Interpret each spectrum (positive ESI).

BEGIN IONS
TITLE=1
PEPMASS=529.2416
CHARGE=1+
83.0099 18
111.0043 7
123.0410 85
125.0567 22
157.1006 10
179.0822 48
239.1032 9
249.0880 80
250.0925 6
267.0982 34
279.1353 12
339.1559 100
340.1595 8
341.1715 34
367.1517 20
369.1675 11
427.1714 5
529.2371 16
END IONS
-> Tentative composition C27H38NaO9+. Confidence 0.57. Observed at 3.0 min.
Fragment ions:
  83.0099 C2H4NaO2+
  111.0043 C3H4NaO3+
  123.0410 C5H8NaO2+
  125.0567 C5H10NaO2+
  157.1006 C12H13+
  239.1032 C14H16NaO2+
  249.0880 C15H14NaO2+
  267.0982 C15H16NaO3+
  367.1517 C20H24NaO5+
  529.2371 precursor
Possible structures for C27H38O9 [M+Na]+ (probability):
  CC=C(C)C(=O)OC1C=C(C)C2C3OC(=O)C(C)(O)C3C(OC(=O)C(C)CC)CC(C)(OC(C)=O)C12, p=21%
  something else, p=79%

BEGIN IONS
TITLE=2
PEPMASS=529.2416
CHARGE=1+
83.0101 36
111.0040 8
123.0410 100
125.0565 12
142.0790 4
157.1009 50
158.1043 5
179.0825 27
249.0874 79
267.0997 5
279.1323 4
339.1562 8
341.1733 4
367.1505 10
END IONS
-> Tentative composition C27H38NaO9+. Confidence 0.57. Observed at 3.0 min.
Fragment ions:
  83.0101 C2H4NaO2+
  111.0040 C3H4NaO3+
  123.0410 C5H8NaO2+
  125.0565 C5H10NaO2+
  157.1009 C12H13+
  249.0874 C15H14NaO2+
  367.1505 C20H24NaO5+
Possible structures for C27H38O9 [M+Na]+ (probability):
  CC=C(C)C(=O)OC1C=C(C)C2C3OC(=O)C(C)(O)C3C(OC(=O)C(C)CC)CC(C)(OC(C)=O)C12, p=21%
  something else, p=79%

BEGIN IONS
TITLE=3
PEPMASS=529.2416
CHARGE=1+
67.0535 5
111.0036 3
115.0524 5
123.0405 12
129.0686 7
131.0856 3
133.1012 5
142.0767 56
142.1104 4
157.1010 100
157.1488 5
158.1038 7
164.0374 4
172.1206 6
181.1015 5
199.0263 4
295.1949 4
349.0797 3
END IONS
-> Ion C27H38NaO9+, likely [M+Na]+ of C27H38O9; structure open. This scan alone may not settle the call. Confidence 0.77. Observed at 3.0 min.
Fragment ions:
  67.0535 C5H7+
  123.0405 C5H8NaO2+
  129.0686 C10H9+
  133.1012 C10H13+
  142.0767 C11H10+•
  157.1010 C12H13+
  181.1015 C14H13+
Possible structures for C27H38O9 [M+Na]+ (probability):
  CC=C(C)C(=O)OC1C=C(C)C2C3OC(=O)C(C)(O)C3C(OC(=O)C(C)CC)CC(C)(OC(C)=O)C12, p=10%
  CC=C(C)C(=O)OC1CC2C(=C1C)C1OC(=O)C(C)(O)C1C(OC(=O)C(C)CC)CC2(C)OC(C)=O, p=4%
  something else, p=86%

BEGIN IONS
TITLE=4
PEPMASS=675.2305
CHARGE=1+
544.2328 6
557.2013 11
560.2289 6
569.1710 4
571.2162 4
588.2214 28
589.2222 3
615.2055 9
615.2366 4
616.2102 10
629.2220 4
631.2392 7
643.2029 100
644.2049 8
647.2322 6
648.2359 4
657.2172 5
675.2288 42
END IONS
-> Mass differences fit CH4O to 643.2029. Tentative formulas, best first: C39H35N2O9+ (93% of fragment height). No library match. Observed at 3.0 min.

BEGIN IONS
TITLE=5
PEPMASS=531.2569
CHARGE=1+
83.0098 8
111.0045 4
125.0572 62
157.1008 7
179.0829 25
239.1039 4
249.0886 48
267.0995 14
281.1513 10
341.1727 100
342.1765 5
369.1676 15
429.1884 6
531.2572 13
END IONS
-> Low-mass fragments fit 157.1008 C12H13+. Tentative formulas, best first: C27H40NaO9+ (98% of fragment height). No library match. Observed at 3.0 min.

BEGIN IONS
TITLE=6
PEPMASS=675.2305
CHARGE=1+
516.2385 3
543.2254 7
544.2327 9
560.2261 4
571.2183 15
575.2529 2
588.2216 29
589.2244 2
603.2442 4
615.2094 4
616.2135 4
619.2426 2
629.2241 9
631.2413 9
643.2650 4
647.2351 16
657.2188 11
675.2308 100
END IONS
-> Mass differences fit H2O to 657.2188, CO to 647.2351, CO2 to 631.2413, CH2O2 to 629.2241. Tentative formulas, best first: C37H36N2NaO9+ (93% of fragment height); C39H35N2O9+ (91% of fragment height); C33H40ClN2O11+ (93% of fragment height). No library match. Observed at 3.1 min.

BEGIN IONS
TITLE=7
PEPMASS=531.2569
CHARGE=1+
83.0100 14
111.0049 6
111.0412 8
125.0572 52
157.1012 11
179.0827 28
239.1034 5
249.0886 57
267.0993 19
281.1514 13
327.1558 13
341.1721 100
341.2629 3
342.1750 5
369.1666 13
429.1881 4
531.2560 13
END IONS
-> Low-mass fragments fit 157.1012 C12H13+. Tentative formulas, best first: C27H40NaO9+ (90% of fragment height). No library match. Observed at 3.1 min.

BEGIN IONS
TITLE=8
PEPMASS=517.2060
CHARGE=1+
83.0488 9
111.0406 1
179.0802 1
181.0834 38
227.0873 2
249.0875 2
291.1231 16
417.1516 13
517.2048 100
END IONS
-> Ion C25H34NaO10+, likely [M+Na]+ of C25H34O10; structure open. Confidence 0.87. Observed at 3.1 min.
Fragment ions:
  83.0488 C5H7O+
  181.0834 C8H14NaO3+
  227.0873 C9H16NaO5+
  249.0875 C15H14NaO2+
  291.1231 C16H19O5+
  517.2048 precursor
Possible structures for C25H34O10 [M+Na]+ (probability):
  CC=C(C)C(=O)OC(c1cc(OC)c2c(c1)OCO2)C(C)OC(=O)C(C)(O)C(C)OC(=O)CCC, p=48%
  CC=C(C)C(=O)OC(c1cc(OC)c2c(c1)OCO2)C(C)OC(=O)C(O)C(C)OC(=O)CC(C)C, p=9%
  COc1cc(C(OC(=O)C=C(C)C)C(C)OC(=O)C(O)C(C)OC(=O)CC(C)C)cc2c1OCO2, p=3%
  something else, p=40%

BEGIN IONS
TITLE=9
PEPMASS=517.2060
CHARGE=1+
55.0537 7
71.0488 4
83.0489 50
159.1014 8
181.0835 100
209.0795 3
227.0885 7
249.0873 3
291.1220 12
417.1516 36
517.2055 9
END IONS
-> Ion C25H34NaO10+, likely [M+Na]+ of C25H34O10; structure open. Confidence 0.87. Observed at 3.1 min.
Fragment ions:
  55.0537 C4H7+
  83.0489 C5H7O+
  159.1014 C8H15O3+
  181.0835 C8H14NaO3+
  227.0885 C9H16NaO5+
  291.1220 C16H19O5+
  517.2055 precursor
Possible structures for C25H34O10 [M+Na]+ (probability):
  CC=C(C)C(=O)OC(c1cc(OC)c2c(c1)OCO2)C(C)OC(=O)C(C)(O)C(C)OC(=O)CCC, p=48%
  CC=C(C)C(=O)OC(c1cc(OC)c2c(c1)OCO2)C(C)OC(=O)C(O)C(C)OC(=O)CC(C)C, p=9%
  COc1cc(C(OC(=O)C=C(C)C)C(C)OC(=O)C(O)C(C)OC(=O)CC(C)C)cc2c1OCO2, p=3%
  something else, p=40%

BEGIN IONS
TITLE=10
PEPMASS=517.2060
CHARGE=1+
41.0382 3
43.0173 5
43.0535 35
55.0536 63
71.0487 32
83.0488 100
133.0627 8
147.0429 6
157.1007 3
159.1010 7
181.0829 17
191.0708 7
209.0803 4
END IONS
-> [M+Na]+ of C25H34O10; best candidate, uncertain: CC=C(C)C(=O)OC(c1cc(OC)c2c(c1)OCO2)C(C)OC(=O)C(C)(O)C(C)OC(=O)CCC. Confidence 0.57. Observed at 3.1 min.
Fragment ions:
  43.0173 C2H3O+
  43.0535 C3H7+
  55.0536 C4H7+
  71.0487 C4H7O+
  83.0488 C5H7O+
  133.0627 C7H10NaO+
  147.0429 C9H7O2+
  159.1010 C8H15O3+
  181.0829 C8H14NaO3+
  191.0708 C11H11O3+
Possible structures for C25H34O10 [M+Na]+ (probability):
  CC=C(C)C(=O)OC(c1cc(OC)c2c(c1)OCO2)C(C)OC(=O)C(C)(O)C(C)OC(=O)CCC, p=57%
  something else, p=43%

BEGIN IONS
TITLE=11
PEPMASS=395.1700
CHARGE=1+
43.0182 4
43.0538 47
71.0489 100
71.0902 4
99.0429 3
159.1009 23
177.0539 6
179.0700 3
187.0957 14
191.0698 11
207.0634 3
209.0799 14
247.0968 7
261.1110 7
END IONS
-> Tentative composition C20H27O8+. Confidence 0.51. Observed at 3.1 min.
Fragment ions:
  43.0538 C3H7+
  71.0489 C4H7O+
  159.1009 C8H15O3+
  177.0539 C10H9O3+
  187.0957 C9H15O4+
  191.0698 C11H11O3+
  209.0799 C11H13O4+
  247.0968 C14H15O4+
  261.1110 C15H17O4+
Possible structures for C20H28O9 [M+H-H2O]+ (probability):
  CCCC(=O)OC(C)C(C)(O)C(=O)OC(C)C(O)c1cc(OC)c2c(c1)OCO2, p=18%
  something else, p=82%

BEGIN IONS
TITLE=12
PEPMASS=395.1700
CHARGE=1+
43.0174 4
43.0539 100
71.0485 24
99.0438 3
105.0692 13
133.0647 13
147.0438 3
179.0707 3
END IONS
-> Ion C20H27O8+, likely [M+H]+ of C20H26O8; structure open. This scan alone may not settle the call. Confidence 0.81. Observed at 3.1 min.
Fragment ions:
  43.0174 C2H3O+
  43.0539 C3H7+
  71.0485 C4H7O+
  105.0692 C8H9+
  133.0647 C9H9O+

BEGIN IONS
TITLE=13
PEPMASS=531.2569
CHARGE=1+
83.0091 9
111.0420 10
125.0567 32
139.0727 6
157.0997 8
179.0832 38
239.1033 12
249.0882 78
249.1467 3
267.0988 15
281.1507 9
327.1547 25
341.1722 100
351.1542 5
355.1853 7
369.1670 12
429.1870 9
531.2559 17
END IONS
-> Tentative formulas, best first: C27H40NaO9+ (95% of fragment height). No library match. Observed at 3.1 min.

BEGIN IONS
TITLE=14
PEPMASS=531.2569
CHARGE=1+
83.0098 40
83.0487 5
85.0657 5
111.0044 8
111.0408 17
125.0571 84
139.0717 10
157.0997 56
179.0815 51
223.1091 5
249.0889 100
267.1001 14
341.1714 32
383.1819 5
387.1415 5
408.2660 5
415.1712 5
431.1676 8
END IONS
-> Tentative formulas, best first: C27H40NaO9+ (92% of fragment height). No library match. Observed at 3.1 min.

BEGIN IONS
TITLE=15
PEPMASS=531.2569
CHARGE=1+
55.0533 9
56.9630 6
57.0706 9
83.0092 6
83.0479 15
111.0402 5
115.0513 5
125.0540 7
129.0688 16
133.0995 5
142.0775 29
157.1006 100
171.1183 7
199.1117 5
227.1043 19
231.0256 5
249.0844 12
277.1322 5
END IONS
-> Ion C27H40NaO9+, likely [M+Na]+ of C27H40O9; structure open. This ion alone may not settle the call. Confidence 0.81. Observed at 3.1 min.
Fragment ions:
  55.0533 C4H7+
  57.0706 C4H9+
  83.0092 C2H4NaO2+
  83.0479 C5H7O+
  111.0402 C4H8NaO2+
  129.0688 C10H9+
  133.0995 C10H13+
  142.0775 C11H10+•
  157.1006 C12H13+
  199.1117 C14H15O+
  231.0256 C10H8NaO5+

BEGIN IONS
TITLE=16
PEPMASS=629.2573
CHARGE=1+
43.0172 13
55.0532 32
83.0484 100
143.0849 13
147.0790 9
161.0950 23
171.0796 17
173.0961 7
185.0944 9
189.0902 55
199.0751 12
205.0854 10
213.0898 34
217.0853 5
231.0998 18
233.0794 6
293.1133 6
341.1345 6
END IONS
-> Tentative composition C31H42NaO12+. This scan alone may not settle the call. Confidence 0.81. Observed at 3.1 min.
Fragment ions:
  43.0172 C2H3O+
  55.0532 C4H7+
  83.0484 C5H7O+
  143.0849 C11H11+
  147.0790 C10H11O+
  161.0950 C11H13O+
  171.0796 C12H11O+
  173.0961 C12H13O+
  185.0944 C13H13O+
  189.0902 C12H13O2+
  199.0751 C13H11O2+
  205.0854 C12H13O3+
  213.0898 C14H13O2+
  217.0853 C13H13O3+
  233.0794 C13H13O4+
  293.1133 C17H18NaO3+

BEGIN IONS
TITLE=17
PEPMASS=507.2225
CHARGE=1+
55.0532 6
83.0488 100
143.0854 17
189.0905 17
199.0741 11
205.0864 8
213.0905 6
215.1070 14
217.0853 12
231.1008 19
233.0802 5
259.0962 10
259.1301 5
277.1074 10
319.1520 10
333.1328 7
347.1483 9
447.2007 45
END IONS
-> Tentative composition C26H35O10+. Confidence 0.64. Observed at 3.1 min.
Fragment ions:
  55.0532 C4H7+
  83.0488 C5H7O+
  143.0854 C11H11+
  189.0905 C12H13O2+
  199.0741 C13H11O2+
  205.0864 C12H13O3+
  213.0905 C14H13O2+
  215.1070 C14H15O2+
  217.0853 C13H13O3+
  231.1008 C14H15O3+
  233.0802 C13H13O4+
  259.0962 C15H15O4+
  259.1301 C16H19O3+
  277.1074 C15H17O5+
  319.1520 C18H23O5+
  333.1328 C18H21O6+
  347.1483 C19H23O6+
  447.2007 C24H31O8+

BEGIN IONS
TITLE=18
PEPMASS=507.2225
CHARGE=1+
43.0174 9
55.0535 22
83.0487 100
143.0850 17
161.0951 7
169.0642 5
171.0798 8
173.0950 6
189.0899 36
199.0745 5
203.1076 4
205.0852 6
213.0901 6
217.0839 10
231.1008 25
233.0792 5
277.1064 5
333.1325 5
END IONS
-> Tentative composition C26H35O10+. Confidence 0.64. Observed at 3.1 min.
Fragment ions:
  43.0174 C2H3O+
  55.0535 C4H7+
  83.0487 C5H7O+
  143.0850 C11H11+
  161.0951 C11H13O+
  169.0642 C12H9O+
  171.0798 C12H11O+
  173.0950 C12H13O+
  189.0899 C12H13O2+
  199.0745 C13H11O2+
  205.0852 C12H13O3+
  213.0901 C14H13O2+
  217.0839 C13H13O3+
  231.1008 C14H15O3+
  233.0792 C13H13O4+
  277.1064 C15H17O5+
  333.1325 C18H21O6+

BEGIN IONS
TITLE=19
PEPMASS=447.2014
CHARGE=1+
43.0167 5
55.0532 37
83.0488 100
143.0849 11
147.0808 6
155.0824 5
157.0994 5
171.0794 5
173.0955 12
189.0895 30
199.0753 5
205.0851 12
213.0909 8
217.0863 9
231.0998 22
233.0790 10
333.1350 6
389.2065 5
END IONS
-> Ion C24H31O8+, likely [M+H]+ of C24H30O8; structure open. Confidence 0.79. Observed at 3.1 min.
Fragment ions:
  43.0167 C2H3O+
  55.0532 C4H7+
  83.0488 C5H7O+
  143.0849 C11H11+
  147.0808 C10H11O+
  157.0994 C12H13+
  171.0794 C12H11O+
  173.0955 C12H13O+
  189.0895 C12H13O2+
  199.0753 C13H11O2+
  205.0851 C12H13O3+
  213.0909 C14H13O2+
  217.0863 C13H13O3+
  231.0998 C14H15O3+
  233.0790 C13H13O4+

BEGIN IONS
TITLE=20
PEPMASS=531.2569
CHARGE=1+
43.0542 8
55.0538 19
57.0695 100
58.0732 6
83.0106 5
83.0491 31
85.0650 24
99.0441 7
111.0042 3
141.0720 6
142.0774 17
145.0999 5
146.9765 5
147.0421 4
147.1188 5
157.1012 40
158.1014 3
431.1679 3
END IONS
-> Tentative composition C27H40NaO9+. This ion alone may not settle the call. Confidence 0.51. Observed at 3.1 min.
Fragment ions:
  43.0542 C3H7+
  55.0538 C4H7+
  57.0695 C4H9+
  83.0106 C2H4NaO2+
  83.0491 C5H7O+
  85.0650 C5H9O+
  99.0441 C5H7O2+
  142.0774 C11H10+•
  145.0999 C11H13+
  157.1012 C12H13+

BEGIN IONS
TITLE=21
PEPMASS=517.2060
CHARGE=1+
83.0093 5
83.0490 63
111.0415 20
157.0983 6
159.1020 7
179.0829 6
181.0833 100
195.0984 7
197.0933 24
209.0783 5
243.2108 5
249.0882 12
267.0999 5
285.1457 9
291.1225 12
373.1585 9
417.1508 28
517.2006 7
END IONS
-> Ion C25H34NaO10+, likely [M+Na]+ of C25H34O10; structure open. Confidence 0.80. Observed at 3.1 min.
Fragment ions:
  83.0093 C2H4NaO2+
  83.0490 C5H7O+
  111.0415 C4H8NaO2+
  159.1020 C8H15O3+
  181.0833 C8H14NaO3+
  195.0984 C9H16NaO3+
  197.0933 C12H14NaO+
  209.0783 C9H14NaO4+
  243.2108 C18H27+
  291.1225 C16H19O5+
  373.1585 C19H26NaO6+
  517.2006 precursor
Possible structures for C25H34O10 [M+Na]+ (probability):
  CC=C(C)C(=O)OC(c1cc(OC)c2c(c1)OCO2)C(C)OC(=O)C(C)(O)C(C)OC(=O)CCC, p=48%
  CC=C(C)C(=O)OC(c1cc(OC)c2c(c1)OCO2)C(C)OC(=O)C(O)C(C)OC(=O)CC(C)C, p=9%
  COc1cc(C(OC(=O)C=C(C)C)C(C)OC(=O)C(O)C(C)OC(=O)CC(C)C)cc2c1OCO2, p=3%
  something else, p=40%

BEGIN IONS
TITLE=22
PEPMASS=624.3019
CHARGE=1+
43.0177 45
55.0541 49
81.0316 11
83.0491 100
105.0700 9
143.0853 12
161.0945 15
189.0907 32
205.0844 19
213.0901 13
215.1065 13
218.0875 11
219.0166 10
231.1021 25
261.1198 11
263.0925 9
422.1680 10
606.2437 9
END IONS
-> Ion C31H46NO12+, likely [M+NH4]+ of C31H42O12; structure open. This scan alone may not settle the call. Confidence 0.92. Observed at 3.1 min.
Fragment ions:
  43.0177 C2H3O+
  55.0541 C4H7+
  83.0491 C5H7O+
  105.0700 C8H9+
  143.0853 C11H11+
  161.0945 C11H13O+
  189.0907 C12H13O2+
  205.0844 C12H13O3+
  213.0901 C14H13O2+
  215.1065 C14H15O2+
  231.1021 C14H15O3+
Possible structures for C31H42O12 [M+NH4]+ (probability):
  CC=C(C)C(=O)OC1C(C)=C2C(C1OC(=O)C(C)=CC)C(C)(OC(C)=O)CC(OC(=O)CCC)C1(O)C2OC(=O)C1(C)O, p=17%
  CC=C(C)C(=O)OC1C(C)=C2C(C1OC(=O)C=C(C)C)C(C)(OC(C)=O)CC(OC(=O)CCC)C1(O)C2OC(=O)C1(C)O (in silico), p=5%
  something else, p=78%

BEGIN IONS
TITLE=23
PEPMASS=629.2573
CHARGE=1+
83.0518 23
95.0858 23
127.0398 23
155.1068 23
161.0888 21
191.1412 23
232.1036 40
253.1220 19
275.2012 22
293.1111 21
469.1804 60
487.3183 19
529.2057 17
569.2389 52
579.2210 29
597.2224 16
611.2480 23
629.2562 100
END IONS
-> Tentative composition C31H42NaO12+. This scan alone may not settle the call. Confidence 0.81. Observed at 3.2 min.
Fragment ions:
  95.0858 C7H11+
  155.1068 C9H15O2+
  253.1220 C17H17O2+
  275.2012 C18H27O2+
  569.2389 C31H37O10+
  611.2480 C31H40NaO11+
  629.2562 precursor

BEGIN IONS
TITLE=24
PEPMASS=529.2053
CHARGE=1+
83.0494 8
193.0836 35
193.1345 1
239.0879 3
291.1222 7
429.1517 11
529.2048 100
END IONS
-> [M+Na]+ of C26H34O10, probably Neohelmanthicin A, CC=C(C)C(=O)OC(c1cc(OC)c2c(c1)OCO2)C(C)OC(=O)C(C)(O)C(C)OC(=O)C(C)=CC. Confidence 0.73. Observed at 3.2 min.
Fragment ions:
  83.0494 C5H7O+ from *C(=O)C(C)=CC
  193.0836 C9H14NaO3+
  239.0879 C10H16NaO5+
  291.1222 C16H19O5+ from *C(C)C(OC(=O)C(C)=CC)c1cc(OC)c2c(c1)OCO2
  529.2048 precursor
Possible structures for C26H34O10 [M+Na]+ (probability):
  Neohelmanthicin A, CC=C(C)C(=O)OC(c1cc(OC)c2c(c1)OCO2)C(C)OC(=O)C(C)(O)C(C)OC(=O)C(C)=CC, p=73%
  CC=C(C)C(=O)OC(c1cc(OC)c2c(c1)OCO2)C(C)OC(=O)C(C)(OC(=O)C(C)=CC)C(C)O, p=3%
  something else, p=24%

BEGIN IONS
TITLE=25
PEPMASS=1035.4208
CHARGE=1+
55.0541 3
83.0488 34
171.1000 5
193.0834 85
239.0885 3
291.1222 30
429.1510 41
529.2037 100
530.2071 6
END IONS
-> Ion formula C52H68NaO20+; adduct and structure open. Confidence 0.93. Observed at 3.2 min.
Fragment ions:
  83.0488 C5H7O+
  171.1000 C9H15O3+
  193.0834 C9H14NaO3+
  291.1222 C16H19O5+

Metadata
Species: Thapsia garganica
Preparation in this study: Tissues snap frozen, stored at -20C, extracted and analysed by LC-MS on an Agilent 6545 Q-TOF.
Title: Thapsia Chemical Defense
Tags: Thapsia, Chemical defense, Thapsigargin, Nortrilobolide
Repository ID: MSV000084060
